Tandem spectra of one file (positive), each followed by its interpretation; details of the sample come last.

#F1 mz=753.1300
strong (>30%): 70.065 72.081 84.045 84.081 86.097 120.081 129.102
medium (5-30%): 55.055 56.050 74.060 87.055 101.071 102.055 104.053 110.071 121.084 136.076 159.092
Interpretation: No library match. Formula: undetermined. Fragments with one fitting formula: 159.092 C10H11N2+, 136.076 C8H10NO+, 129.102 C6H13N2O+, 120.081 C8H10N+, 110.071 C5H8N3+, 102.055 C4H8NO2+, 101.071 C4H9N2O+, 87.055 C3H7N2O+, 86.097 C5H12N+, 84.081 C5H10N+, 84.045 C4H6NO+, 74.060 C3H8NO+, 72.081 C4H10N+, 70.065 C4H8N+, 56.050 C3H6N+, 55.055 C4H7+. Elutes at 245 s.

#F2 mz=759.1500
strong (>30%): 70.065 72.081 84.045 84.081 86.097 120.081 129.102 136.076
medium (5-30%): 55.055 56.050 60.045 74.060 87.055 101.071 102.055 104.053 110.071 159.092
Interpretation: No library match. Formula: undetermined. Fragments with one fitting formula: 159.092 C10H11N2+, 136.076 C8H10NO+, 129.102 C6H13N2O+, 120.081 C8H10N+, 110.071 C5H8N3+, 102.055 C4H8NO2+, 101.071 C4H9N2O+, 87.055 C3H7N2O+, 86.097 C5H12N+, 84.081 C5H10N+, 84.045 C4H6NO+, 74.060 C3H8NO+, 72.081 C4H10N+, 70.065 C4H8N+, 60.045 C2H6NO+, 56.050 C3H6N+, 55.055 C4H7+. Elutes at 247 s.

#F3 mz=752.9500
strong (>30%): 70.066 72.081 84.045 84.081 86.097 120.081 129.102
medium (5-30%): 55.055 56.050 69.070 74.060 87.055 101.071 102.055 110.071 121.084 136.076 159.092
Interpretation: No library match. Formula: undetermined. Fragments with one fitting formula: 159.092 C10H11N2+, 136.076 C8H10NO+, 129.102 C6H13N2O+, 120.081 C8H10N+, 110.071 C5H8N3+, 102.055 C4H8NO2+, 101.071 C4H9N2O+, 87.055 C3H7N2O+, 86.097 C5H12N+, 84.081 C5H10N+, 84.045 C4H6NO+, 74.060 C3H8NO+, 72.081 C4H10N+, 70.066 C4H8N+, 69.070 C5H9+, 56.050 C3H6N+, 55.055 C4H7+. Elutes at 250 s.

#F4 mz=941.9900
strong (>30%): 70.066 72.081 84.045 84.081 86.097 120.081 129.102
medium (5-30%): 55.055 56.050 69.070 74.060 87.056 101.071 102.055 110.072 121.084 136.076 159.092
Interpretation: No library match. Formula: undetermined. Fragments with one fitting formula: 159.092 C10H11N2+, 136.076 C8H10NO+, 129.102 C6H13N2O+, 120.081 C8H10N+, 110.072 C5H8N3+, 102.055 C4H8NO2+, 101.071 C4H9N2O+, 87.056 C3H7N2O+, 86.097 C5H12N+, 84.081 C5H10N+, 84.045 C4H6NO+, 74.060 C3H8NO+, 72.081 C4H10N+, 70.066 C4H8N+, 69.070 C5H9+, 56.050 C3H6N+, 55.055 C4H7+. Elutes at 250 s.

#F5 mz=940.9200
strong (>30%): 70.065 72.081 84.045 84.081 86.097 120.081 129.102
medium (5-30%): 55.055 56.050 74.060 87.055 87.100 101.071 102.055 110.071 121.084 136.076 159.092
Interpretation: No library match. Formula: undetermined. Fragments with one fitting formula: 159.092 C10H11N2+, 136.076 C8H10NO+, 129.102 C6H13N2O+, 120.081 C8H10N+, 110.071 C5H8N3+, 102.055 C4H8NO2+, 101.071 C4H9N2O+, 87.055 C3H7N2O+, 86.097 C5H12N+, 84.081 C5H10N+, 84.045 C4H6NO+, 74.060 C3H8NO+, 72.081 C4H10N+, 70.065 C4H8N+, 56.050 C3H6N+, 55.055 C4H7+. Elutes at 256 s.

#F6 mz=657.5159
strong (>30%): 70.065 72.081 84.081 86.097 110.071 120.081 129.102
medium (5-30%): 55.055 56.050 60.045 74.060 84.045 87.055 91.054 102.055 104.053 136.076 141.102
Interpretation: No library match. Ranked ion formulas (unconfirmed): C35H69N4O7+, score 0.21. Fragments with one fitting formula: 141.102 C7H13N2O+, 136.076 C8H10NO+, 129.102 C6H13N2O+, 120.081 C8H10N+, 110.071 C5H8N3+, 102.055 C4H8NO2+, 91.054 C7H7+, 87.055 C3H7N2O+, 86.097 C5H12N+, 84.081 C5H10N+, 84.045 C4H6NO+, 74.060 C3H8NO+, 72.081 C4H10N+, 70.065 C4H8N+, 60.045 C2H6NO+, 56.050 C3H6N+, 55.055 C4H7+. Elutes at 259 s.

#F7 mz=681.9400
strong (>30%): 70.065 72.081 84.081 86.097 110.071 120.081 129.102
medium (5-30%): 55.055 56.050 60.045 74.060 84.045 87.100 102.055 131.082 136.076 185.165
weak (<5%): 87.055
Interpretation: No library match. Formula: undetermined. Fragments with one fitting formula: 136.076 C8H10NO+, 131.082 C5H11N2O2+, 129.102 C6H13N2O+, 120.081 C8H10N+, 110.071 C5H8N3+, 102.055 C4H8NO2+, 86.097 C5H12N+, 84.081 C5H10N+, 84.045 C4H6NO+, 74.060 C3H8NO+, 72.081 C4H10N+, 70.065 C4H8N+, 60.045 C2H6NO+, 56.050 C3H6N+, 55.055 C4H7+. Elutes at 266 s.

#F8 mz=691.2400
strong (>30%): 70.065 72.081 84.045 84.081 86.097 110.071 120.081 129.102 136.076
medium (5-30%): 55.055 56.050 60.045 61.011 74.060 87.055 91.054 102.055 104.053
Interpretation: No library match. Formula: undetermined. Fragments with one fitting formula: 136.076 C8H10NO+, 129.102 C6H13N2O+, 120.081 C8H10N+, 110.071 C5H8N3+, 102.055 C4H8NO2+, 91.054 C7H7+, 87.055 C3H7N2O+, 86.097 C5H12N+, 84.081 C5H10N+, 84.045 C4H6NO+, 74.060 C3H8NO+, 72.081 C4H10N+, 70.065 C4H8N+, 60.045 C2H6NO+, 56.050 C3H6N+, 55.055 C4H7+. Elutes at 266 s.

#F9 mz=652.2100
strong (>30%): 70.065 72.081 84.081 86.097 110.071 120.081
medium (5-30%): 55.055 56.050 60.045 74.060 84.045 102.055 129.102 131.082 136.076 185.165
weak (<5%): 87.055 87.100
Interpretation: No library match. Formula: undetermined. Fragments with one fitting formula: 136.076 C8H10NO+, 131.082 C5H11N2O2+, 129.102 C6H13N2O+, 120.081 C8H10N+, 110.071 C5H8N3+, 102.055 C4H8NO2+, 86.097 C5H12N+, 84.081 C5H10N+, 84.045 C4H6NO+, 74.060 C3H8NO+, 72.081 C4H10N+, 70.065 C4H8N+, 60.045 C2H6NO+, 56.050 C3H6N+, 55.055 C4H7+. Elutes at 267 s.

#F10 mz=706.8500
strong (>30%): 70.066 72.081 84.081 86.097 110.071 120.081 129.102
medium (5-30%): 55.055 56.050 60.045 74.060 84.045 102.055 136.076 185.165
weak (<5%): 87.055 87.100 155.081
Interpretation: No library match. Formula: undetermined. Fragments with one fitting formula: 136.076 C8H10NO+, 129.102 C6H13N2O+, 120.081 C8H10N+, 110.071 C5H8N3+, 102.055 C4H8NO2+, 86.097 C5H12N+, 84.081 C5H10N+, 84.045 C4H6NO+, 74.060 C3H8NO+, 72.081 C4H10N+, 70.066 C4H8N+, 60.045 C2H6NO+, 56.050 C3H6N+, 55.055 C4H7+. Elutes at 268 s.

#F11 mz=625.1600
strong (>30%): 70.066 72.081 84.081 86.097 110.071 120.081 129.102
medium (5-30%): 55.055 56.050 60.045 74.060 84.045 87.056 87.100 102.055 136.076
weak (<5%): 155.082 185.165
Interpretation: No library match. Formula: undetermined. Fragments with one fitting formula: 136.076 C8H10NO+, 129.102 C6H13N2O+, 120.081 C8H10N+, 110.071 C5H8N3+, 102.055 C4H8NO2+, 87.056 C3H7N2O+, 86.097 C5H12N+, 84.081 C5H10N+, 84.045 C4H6NO+, 74.060 C3H8NO+, 72.081 C4H10N+, 70.066 C4H8N+, 60.045 C2H6NO+, 56.050 C3H6N+, 55.055 C4H7+. Elutes at 270 s.

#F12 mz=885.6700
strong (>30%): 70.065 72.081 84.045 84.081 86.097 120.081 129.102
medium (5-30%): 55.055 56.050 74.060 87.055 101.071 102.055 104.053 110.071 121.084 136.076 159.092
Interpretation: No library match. Formula: undetermined. Fragments with one fitting formula: 159.092 C10H11N2+, 136.076 C8H10NO+, 129.102 C6H13N2O+, 120.081 C8H10N+, 110.071 C5H8N3+, 102.055 C4H8NO2+, 101.071 C4H9N2O+, 87.055 C3H7N2O+, 86.097 C5H12N+, 84.081 C5H10N+, 84.045 C4H6NO+, 74.060 C3H8NO+, 72.081 C4H10N+, 70.065 C4H8N+, 56.050 C3H6N+, 55.055 C4H7+. Elutes at 271 s.

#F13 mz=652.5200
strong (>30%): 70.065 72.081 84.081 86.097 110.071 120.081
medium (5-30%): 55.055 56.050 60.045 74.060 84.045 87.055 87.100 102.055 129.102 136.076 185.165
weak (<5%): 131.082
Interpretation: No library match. Formula: undetermined. Fragments with one fitting formula: 136.076 C8H10NO+, 129.102 C6H13N2O+, 120.081 C8H10N+, 110.071 C5H8N3+, 102.055 C4H8NO2+, 87.055 C3H7N2O+, 86.097 C5H12N+, 84.081 C5H10N+, 84.045 C4H6NO+, 74.060 C3H8NO+, 72.081 C4H10N+, 70.065 C4H8N+, 60.045 C2H6NO+, 56.050 C3H6N+, 55.055 C4H7+. Elutes at 273 s.

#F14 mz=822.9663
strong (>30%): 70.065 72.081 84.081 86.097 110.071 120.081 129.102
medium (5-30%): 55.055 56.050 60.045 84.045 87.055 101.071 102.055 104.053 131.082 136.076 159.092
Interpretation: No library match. Formula: undetermined. Fragments with one fitting formula: 159.092 C10H11N2+, 136.076 C8H10NO+, 131.082 C5H11N2O2+, 129.102 C6H13N2O+, 120.081 C8H10N+, 110.071 C5H8N3+, 102.055 C4H8NO2+, 101.071 C4H9N2O+, 87.055 C3H7N2O+, 86.097 C5H12N+, 84.081 C5H10N+, 84.045 C4H6NO+, 72.081 C4H10N+, 70.065 C4H8N+, 60.045 C2H6NO+, 56.050 C3H6N+, 55.055 C4H7+. Elutes at 275 s.

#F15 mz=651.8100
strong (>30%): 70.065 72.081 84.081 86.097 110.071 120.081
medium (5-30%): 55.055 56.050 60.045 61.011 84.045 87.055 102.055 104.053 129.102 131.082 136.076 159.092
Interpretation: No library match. Formula: undetermined. Fragments with one fitting formula: 159.092 C10H11N2+, 136.076 C8H10NO+, 131.082 C5H11N2O2+, 129.102 C6H13N2O+, 120.081 C8H10N+, 110.071 C5H8N3+, 102.055 C4H8NO2+, 87.055 C3H7N2O+, 86.097 C5H12N+, 84.081 C5H10N+, 84.045 C4H6NO+, 72.081 C4H10N+, 70.065 C4H8N+, 60.045 C2H6NO+, 56.050 C3H6N+, 55.055 C4H7+. Elutes at 276 s.

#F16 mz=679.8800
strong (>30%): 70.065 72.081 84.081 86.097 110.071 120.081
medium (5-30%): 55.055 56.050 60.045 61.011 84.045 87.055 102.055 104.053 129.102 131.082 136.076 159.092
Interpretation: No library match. Ranked ion formulas (unconfirmed): C17H13BrCl2N3O17+, score 0.09. Fragments with one fitting formula: 159.092 C10H11N2+, 136.076 C8H10NO+, 131.082 C5H11N2O2+, 129.102 C6H13N2O+, 120.081 C8H10N+, 110.071 C5H8N3+, 102.055 C4H8NO2+, 87.055 C3H7N2O+, 86.097 C5H12N+, 84.081 C5H10N+, 84.045 C4H6NO+, 72.081 C4H10N+, 70.065 C4H8N+, 60.045 C2H6NO+, 56.050 C3H6N+, 55.055 C4H7+. Elutes at 276 s.

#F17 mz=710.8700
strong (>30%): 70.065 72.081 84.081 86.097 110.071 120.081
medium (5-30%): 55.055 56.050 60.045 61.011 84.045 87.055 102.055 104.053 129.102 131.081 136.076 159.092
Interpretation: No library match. Formula: undetermined. Fragments with one fitting formula: 159.092 C10H11N2+, 136.076 C8H10NO+, 131.081 C5H11N2O2+, 129.102 C6H13N2O+, 120.081 C8H10N+, 110.071 C5H8N3+, 102.055 C4H8NO2+, 87.055 C3H7N2O+, 86.097 C5H12N+, 84.081 C5H10N+, 84.045 C4H6NO+, 72.081 C4H10N+, 70.065 C4H8N+, 60.045 C2H6NO+, 56.050 C3H6N+, 55.055 C4H7+. Elutes at 276 s.

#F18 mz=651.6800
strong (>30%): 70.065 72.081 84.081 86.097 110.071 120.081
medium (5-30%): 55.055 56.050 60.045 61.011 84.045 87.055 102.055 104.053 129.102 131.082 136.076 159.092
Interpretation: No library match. Formula: undetermined. Fragments with one fitting formula: 159.092 C10H11N2+, 136.076 C8H10NO+, 131.082 C5H11N2O2+, 129.102 C6H13N2O+, 120.081 C8H10N+, 110.071 C5H8N3+, 102.055 C4H8NO2+, 87.055 C3H7N2O+, 86.097 C5H12N+, 84.081 C5H10N+, 84.045 C4H6NO+, 72.081 C4H10N+, 70.065 C4H8N+, 60.045 C2H6NO+, 56.050 C3H6N+, 55.055 C4H7+. Elutes at 280 s.

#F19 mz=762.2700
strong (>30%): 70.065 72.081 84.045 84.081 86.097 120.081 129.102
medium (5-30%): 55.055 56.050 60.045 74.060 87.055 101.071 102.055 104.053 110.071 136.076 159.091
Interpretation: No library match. Formula: undetermined. Fragments with one fitting formula: 159.091 C10H11N2+, 136.076 C8H10NO+, 129.102 C6H13N2O+, 120.081 C8H10N+, 110.071 C5H8N3+, 102.055 C4H8NO2+, 101.071 C4H9N2O+, 87.055 C3H7N2O+, 86.097 C5H12N+, 84.081 C5H10N+, 84.045 C4H6NO+, 74.060 C3H8NO+, 72.081 C4H10N+, 70.065 C4H8N+, 60.045 C2H6NO+, 56.050 C3H6N+, 55.055 C4H7+. Elutes at 289 s.

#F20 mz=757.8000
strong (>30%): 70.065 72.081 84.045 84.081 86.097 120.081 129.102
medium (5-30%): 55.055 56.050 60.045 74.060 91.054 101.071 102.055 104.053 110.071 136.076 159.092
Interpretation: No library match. Formula: undetermined. Fragments with one fitting formula: 159.092 C10H11N2+, 136.076 C8H10NO+, 129.102 C6H13N2O+, 120.081 C8H10N+, 110.071 C5H8N3+, 102.055 C4H8NO2+, 101.071 C4H9N2O+, 91.054 C7H7+, 86.097 C5H12N+, 84.081 C5H10N+, 84.045 C4H6NO+, 74.060 C3H8NO+, 72.081 C4H10N+, 70.065 C4H8N+, 60.045 C2H6NO+, 56.050 C3H6N+, 55.055 C4H7+. Elutes at 294 s.

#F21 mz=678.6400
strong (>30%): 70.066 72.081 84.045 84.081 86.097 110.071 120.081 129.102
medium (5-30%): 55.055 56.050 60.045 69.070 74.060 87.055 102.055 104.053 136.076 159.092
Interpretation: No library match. Ranked ion formulas (unconfirmed): C43H84NO4+, score 0.86. If C43H84NO4+: peaks explained: 69.070 C5H9+, 55.055 C4H7+. Elutes at 296 s.

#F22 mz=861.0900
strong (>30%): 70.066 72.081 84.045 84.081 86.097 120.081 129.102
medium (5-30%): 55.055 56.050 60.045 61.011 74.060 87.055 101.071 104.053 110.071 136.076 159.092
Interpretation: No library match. Formula: undetermined. Fragments with one fitting formula: 159.092 C10H11N2+, 136.076 C8H10NO+, 129.102 C6H13N2O+, 120.081 C8H10N+, 110.071 C5H8N3+, 101.071 C4H9N2O+, 87.055 C3H7N2O+, 86.097 C5H12N+, 84.081 C5H10N+, 84.045 C4H6NO+, 74.060 C3H8NO+, 72.081 C4H10N+, 70.066 C4H8N+, 60.045 C2H6NO+, 56.050 C3H6N+, 55.055 C4H7+. Elutes at 304 s.

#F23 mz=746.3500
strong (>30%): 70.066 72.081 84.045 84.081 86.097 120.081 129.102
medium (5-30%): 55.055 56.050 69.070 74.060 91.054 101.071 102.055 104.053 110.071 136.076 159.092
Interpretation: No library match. Ranked ion formulas (unconfirmed): C37H52N3O13+, score 0.17. Fragments with one fitting formula: 159.092 C10H11N2+, 136.076 C8H10NO+, 129.102 C6H13N2O+, 120.081 C8H10N+, 110.071 C5H8N3+, 102.055 C4H8NO2+, 101.071 C4H9N2O+, 91.054 C7H7+, 86.097 C5H12N+, 84.081 C5H10N+, 84.045 C4H6NO+, 74.060 C3H8NO+, 72.081 C4H10N+, 70.066 C4H8N+, 69.070 C5H9+, 56.050 C3H6N+, 55.055 C4H7+. Elutes at 311 s.

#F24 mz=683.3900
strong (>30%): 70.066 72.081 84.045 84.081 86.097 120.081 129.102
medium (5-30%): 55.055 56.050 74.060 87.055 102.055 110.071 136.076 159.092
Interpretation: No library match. Ranked ion formulas (unconfirmed): C38H55N2O9+, score 0.21. Fragments with one fitting formula: 159.092 C10H11N2+, 136.076 C8H10NO+, 129.102 C6H13N2O+, 120.081 C8H10N+, 110.071 C5H8N3+, 102.055 C4H8NO2+, 87.055 C3H7N2O+, 86.097 C5H12N+, 84.081 C5H10N+, 84.045 C4H6NO+, 74.060 C3H8NO+, 72.081 C4H10N+, 70.066 C4H8N+, 56.050 C3H6N+, 55.055 C4H7+. Elutes at 313 s.

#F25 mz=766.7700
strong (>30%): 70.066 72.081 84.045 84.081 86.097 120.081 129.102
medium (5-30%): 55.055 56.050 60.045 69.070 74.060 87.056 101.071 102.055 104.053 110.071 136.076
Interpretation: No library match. Formula: undetermined. Fragments with one fitting formula: 136.076 C8H10NO+, 129.102 C6H13N2O+, 120.081 C8H10N+, 110.071 C5H8N3+, 102.055 C4H8NO2+, 101.071 C4H9N2O+, 87.056 C3H7N2O+, 86.097 C5H12N+, 84.081 C5H10N+, 84.045 C4H6NO+, 74.060 C3H8NO+, 72.081 C4H10N+, 70.066 C4H8N+, 69.070 C5H9+, 60.045 C2H6NO+, 56.050 C3H6N+, 55.055 C4H7+. Elutes at 318 s.

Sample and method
Organism: Mus musculus
Instrument: Q Exactive
Study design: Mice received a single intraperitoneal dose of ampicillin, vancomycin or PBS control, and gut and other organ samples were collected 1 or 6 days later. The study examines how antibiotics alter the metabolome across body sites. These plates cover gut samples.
This injection: method: reverse phase C18, positive ESI, Q Exactive; material: jejunum; extract: methanol-water (1:1)
Dataset: ABX 3D Mouse Plates 1-16
Repository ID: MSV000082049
